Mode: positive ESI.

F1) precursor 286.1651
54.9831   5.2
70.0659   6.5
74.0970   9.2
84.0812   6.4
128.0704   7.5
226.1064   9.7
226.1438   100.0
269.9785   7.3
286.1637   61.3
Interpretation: Mass differences fit C2H4O2 to 226.1438. Formula candidates: C14H24NO5+, score 0.60. If right, neutral C14H23NO5, [M+H]+. If C14H24NO5+: main product ions: 226.1438 C12H20NO3+, 128.0704 C6H10NO2+, 84.0812 C5H10N+, 74.0970 C4H12N+, 70.0659 C4H8N+. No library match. tR 0.9 min.

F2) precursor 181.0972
79.0547   8.9 <C6H7+>
91.0547   7.6 <C7H7+ (C2H6N2O2 lost)>
93.0702   13.2 <C7H9+ (C2H4N2O2 lost)>
107.0861   15.2 <C8H11+ (CH2N2O2 lost)>
121.0648   12.2 <C8H9O+ (CH4N2O lost)>
121.1012   7.4
135.0442   8.3 <C8H7O2+ (CH6N2 lost)>
135.0805   15.4
135.0917   11.9 <C8H11N2+ (CH2O2 lost)>
139.0755   7.8 <C8H11O2+ (CH2N2 lost)>
153.1022   50.8 <C8H13N2O+ (CO lost)>
163.0878   26.3 <C9H11N2O+ (H2O lost)>
163.1231   59.1
181.0975   100.0 <C9H13N2O2+ precursor>
Interpretation: The ion is C9H13N2O2+. Estimated probability 0.96. tR 1.5 min.

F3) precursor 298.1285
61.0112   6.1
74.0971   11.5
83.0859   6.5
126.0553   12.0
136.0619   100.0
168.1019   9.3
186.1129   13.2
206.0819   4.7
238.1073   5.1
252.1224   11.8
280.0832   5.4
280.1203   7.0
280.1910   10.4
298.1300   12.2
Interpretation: Likely formula C14H19NO6 ([M+H]+, ion C14H20NO6+). tR 1.7 min.

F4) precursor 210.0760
93.0706   5.8 <C7H9+>
122.0602   9.0 <C7H8NO+ (C3H4O3 lost)>
132.0445   7.1 <C8H6NO+ (C2H6O3 lost)>
136.0759   11.9 <C8H10NO+ (C2H2O3 lost)>
150.0549   33.8 <C8H8NO2+ (C2H4O2 lost)>
150.0914   8.4
164.0698   17.2
164.1069   11.9
178.0865   5.8
182.0805   23.3
192.0294   9.4
192.0652   36.8 <C10H10NO3+ (H2O lost)>
192.1008   16.9
210.0764   100.0 <C10H12NO4+ precursor>
Interpretation: Likely formula C10H11NO4 ([M+H]+, ion C10H12NO4+). Estimated probability 0.84. tR 2.0 min.

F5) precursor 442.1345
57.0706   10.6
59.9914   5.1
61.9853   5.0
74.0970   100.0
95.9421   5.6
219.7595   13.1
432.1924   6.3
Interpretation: Small ions: 74.0970 C4H12N+. Formula candidates: C19H24NO11+, score 0.30. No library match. tR 2.2 min.

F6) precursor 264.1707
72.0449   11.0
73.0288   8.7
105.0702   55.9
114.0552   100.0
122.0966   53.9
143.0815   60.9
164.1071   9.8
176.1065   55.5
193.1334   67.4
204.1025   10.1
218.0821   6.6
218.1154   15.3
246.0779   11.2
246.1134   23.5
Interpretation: Small ions: 164.1071 C10H14NO+, 143.0815 C6H11N2O2+, 122.0966 C8H12N+, 114.0552 C5H8NO2+, 105.0702 C8H9+, 73.0288 C3H5O2+, 72.0449 C3H6NO+. Formula: undetermined. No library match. tR 2.2 min.

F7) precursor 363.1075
74.0971   57.6
159.0804   34.8 <C11H11O+>
185.0961   36.6 <C13H13O+>
201.0913   39.9 <C13H13O2+>
213.0908   47.4 <C14H13O2+>
217.0871   35.0 <C13H13O3+>
227.1070   33.6 <C15H15O2+>
245.0823   38.8 <C14H13O4+>
255.1020   35.4 <C16H15O3+>
259.0986   36.5
301.1118   57.3
319.1268   54.5
347.1220   100.0
347.1607   77.1
Interpretation: Ion formula probably C18H19O8+. Estimated probability 0.82. tR 2.2 min.

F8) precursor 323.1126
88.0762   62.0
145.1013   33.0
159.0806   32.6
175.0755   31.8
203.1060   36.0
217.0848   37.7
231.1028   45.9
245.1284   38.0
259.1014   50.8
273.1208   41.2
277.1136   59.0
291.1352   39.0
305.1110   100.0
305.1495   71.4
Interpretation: Small ions: 159.0806 C11H11O+, 145.1013 C11H13+, 88.0762 C4H10NO+. Formula: undetermined. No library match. tR 2.5 min.

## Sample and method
Source given for the study: environmental samples
MS platform: Q Exactive HF
Preparation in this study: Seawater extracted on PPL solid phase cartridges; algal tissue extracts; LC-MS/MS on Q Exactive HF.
Extract: PPL solid phase extraction
Water position: Mid_water
Material: seawater dissolved organic matter
Setting: kelp forest site 2
Title: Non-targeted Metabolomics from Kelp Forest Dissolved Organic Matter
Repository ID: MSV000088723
